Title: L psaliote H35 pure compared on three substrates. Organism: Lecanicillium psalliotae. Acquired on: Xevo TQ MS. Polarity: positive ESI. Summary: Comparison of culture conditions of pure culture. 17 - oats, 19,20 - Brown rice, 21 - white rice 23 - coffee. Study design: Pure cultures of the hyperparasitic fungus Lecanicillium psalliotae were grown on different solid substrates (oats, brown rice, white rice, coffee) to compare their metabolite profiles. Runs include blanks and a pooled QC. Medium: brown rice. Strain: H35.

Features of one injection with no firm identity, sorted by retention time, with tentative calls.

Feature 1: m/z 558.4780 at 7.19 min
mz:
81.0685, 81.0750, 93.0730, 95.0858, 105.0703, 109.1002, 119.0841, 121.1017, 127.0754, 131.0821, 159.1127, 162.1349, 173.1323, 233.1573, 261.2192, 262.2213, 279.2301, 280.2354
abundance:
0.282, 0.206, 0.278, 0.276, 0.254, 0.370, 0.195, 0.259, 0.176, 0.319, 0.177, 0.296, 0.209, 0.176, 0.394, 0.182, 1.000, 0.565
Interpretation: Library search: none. No formula scored well. Fragments with one fitting formula: 173.1323 C13H17+, 131.0821 C5H11N2O2+, 121.1017 C9H13+, 105.0703 C8H9+, 95.0858 C7H11+.

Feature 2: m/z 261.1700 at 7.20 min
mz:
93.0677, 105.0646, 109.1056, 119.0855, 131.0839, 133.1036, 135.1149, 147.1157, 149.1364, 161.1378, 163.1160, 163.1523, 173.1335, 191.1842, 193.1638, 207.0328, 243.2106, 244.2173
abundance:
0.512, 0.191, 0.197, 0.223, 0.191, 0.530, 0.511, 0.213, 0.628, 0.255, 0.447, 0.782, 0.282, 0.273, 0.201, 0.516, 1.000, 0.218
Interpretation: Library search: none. No formula scored well. Fragments with one fitting formula: 173.1335 C13H17+.

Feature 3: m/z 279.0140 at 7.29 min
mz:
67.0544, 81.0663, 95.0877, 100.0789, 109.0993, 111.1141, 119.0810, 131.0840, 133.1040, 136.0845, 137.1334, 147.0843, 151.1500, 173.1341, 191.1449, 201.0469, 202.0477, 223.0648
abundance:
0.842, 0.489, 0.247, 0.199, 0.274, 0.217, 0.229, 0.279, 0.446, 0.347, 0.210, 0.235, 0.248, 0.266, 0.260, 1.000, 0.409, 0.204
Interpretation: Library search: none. No formula scored well. Fragments with one fitting formula: 67.0544 C5H7+.

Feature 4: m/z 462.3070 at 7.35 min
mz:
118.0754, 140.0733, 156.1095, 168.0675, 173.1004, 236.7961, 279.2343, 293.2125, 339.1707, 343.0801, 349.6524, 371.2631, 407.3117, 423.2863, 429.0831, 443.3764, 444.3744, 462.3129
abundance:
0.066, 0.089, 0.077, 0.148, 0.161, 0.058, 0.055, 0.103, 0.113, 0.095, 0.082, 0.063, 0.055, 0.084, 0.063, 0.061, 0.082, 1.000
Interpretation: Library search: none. No formula scored well.

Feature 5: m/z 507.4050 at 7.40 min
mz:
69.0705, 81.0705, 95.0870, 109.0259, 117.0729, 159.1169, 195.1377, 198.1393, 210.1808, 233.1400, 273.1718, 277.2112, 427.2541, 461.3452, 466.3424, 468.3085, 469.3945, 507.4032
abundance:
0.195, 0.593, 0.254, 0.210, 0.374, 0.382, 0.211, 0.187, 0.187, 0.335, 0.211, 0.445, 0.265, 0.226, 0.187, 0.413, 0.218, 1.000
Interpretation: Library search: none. No formula scored well. Fragments with one fitting formula: 159.1169 C12H15+, 81.0705 C6H9+, 69.0705 C5H9+.

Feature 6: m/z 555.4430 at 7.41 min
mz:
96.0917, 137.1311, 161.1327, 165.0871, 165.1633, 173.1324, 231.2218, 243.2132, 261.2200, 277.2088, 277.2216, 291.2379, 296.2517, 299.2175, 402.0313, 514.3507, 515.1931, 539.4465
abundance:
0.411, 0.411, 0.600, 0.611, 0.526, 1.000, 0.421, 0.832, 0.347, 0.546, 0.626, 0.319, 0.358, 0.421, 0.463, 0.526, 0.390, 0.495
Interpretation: Best ion formula, uncertain: C36H59O4+.

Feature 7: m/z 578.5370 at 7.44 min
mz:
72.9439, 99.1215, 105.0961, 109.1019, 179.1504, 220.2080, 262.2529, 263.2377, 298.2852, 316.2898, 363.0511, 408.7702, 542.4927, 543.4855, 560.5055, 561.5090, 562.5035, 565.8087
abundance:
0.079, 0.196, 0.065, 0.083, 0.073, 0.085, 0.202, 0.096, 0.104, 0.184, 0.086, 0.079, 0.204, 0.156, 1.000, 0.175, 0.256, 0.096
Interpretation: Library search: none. Candidate ion formulas, none certain: C37H69N3Na+, score 0.36. Fragments with one fitting formula: 109.1019 C8H13+.

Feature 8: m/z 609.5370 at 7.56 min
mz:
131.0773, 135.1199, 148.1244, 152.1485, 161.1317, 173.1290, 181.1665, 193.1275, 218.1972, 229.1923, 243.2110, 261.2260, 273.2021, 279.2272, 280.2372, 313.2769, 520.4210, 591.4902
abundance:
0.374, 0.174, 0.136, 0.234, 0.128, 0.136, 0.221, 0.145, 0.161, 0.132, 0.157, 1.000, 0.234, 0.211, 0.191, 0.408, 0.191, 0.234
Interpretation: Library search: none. No formula scored well. Fragments with one fitting formula: 173.1290 C8H17N2O2+.

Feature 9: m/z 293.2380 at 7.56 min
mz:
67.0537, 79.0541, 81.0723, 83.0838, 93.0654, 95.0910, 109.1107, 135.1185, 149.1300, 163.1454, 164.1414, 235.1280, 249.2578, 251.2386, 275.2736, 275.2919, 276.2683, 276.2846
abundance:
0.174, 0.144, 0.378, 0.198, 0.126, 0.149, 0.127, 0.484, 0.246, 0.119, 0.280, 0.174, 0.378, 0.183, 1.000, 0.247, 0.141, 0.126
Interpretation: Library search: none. No formula scored well. Fragments with one fitting formula: 79.0541 C6H7+, 67.0537 C5H7+.

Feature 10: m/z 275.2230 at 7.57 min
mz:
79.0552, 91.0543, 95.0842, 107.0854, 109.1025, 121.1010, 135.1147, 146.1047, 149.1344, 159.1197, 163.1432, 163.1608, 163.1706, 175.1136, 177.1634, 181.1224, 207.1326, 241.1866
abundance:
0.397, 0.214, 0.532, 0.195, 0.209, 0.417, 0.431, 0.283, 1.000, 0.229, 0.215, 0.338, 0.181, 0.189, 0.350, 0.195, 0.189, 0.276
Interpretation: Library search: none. No formula scored well.

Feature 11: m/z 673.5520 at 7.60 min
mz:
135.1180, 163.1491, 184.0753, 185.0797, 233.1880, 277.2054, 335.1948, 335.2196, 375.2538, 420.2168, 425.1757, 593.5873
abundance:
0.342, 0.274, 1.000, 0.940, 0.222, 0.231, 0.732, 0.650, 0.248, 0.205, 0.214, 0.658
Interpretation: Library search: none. No formula scored well. Neutral losses: HPO3 to 593.5873. Fragments with one fitting formula: 163.1491 C12H19+.

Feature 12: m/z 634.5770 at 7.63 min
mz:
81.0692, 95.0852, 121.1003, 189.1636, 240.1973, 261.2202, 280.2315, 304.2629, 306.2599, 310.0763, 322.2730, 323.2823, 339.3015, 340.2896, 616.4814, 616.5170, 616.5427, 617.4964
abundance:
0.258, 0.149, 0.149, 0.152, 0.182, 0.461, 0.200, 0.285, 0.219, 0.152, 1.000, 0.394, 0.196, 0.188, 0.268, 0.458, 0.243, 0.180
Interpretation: Best ion formula, uncertain: C40H76NO4+.

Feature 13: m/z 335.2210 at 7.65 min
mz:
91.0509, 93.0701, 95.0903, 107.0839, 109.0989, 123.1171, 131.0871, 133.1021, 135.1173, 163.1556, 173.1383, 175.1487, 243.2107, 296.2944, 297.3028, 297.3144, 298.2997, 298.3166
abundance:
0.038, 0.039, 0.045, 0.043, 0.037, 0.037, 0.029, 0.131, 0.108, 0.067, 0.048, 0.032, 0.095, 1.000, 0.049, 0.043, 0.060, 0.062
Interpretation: Best ion formula, uncertain: C20H31O4+. The call may need more than this one scan. Much of the strong signal is not assigned to this ion.

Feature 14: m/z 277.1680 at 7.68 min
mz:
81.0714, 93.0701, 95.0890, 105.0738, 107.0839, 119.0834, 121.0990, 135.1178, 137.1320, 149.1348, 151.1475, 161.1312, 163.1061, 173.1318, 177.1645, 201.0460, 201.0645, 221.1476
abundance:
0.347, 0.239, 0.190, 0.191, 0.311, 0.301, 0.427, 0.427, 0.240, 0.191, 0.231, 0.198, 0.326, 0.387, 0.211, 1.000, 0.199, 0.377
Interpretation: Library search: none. No formula scored well. Fragments with one fitting formula: 135.1178 C10H15+, 93.0701 C7H9+.

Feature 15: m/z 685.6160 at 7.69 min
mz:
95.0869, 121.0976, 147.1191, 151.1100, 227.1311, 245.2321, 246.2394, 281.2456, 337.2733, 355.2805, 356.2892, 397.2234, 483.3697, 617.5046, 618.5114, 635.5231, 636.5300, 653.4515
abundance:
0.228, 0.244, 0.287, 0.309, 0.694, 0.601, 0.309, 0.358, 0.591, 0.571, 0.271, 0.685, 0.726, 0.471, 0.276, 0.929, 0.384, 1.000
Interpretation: Best ion formula, uncertain: C45H81O4+. Much of the strong signal is not assigned to this ion.
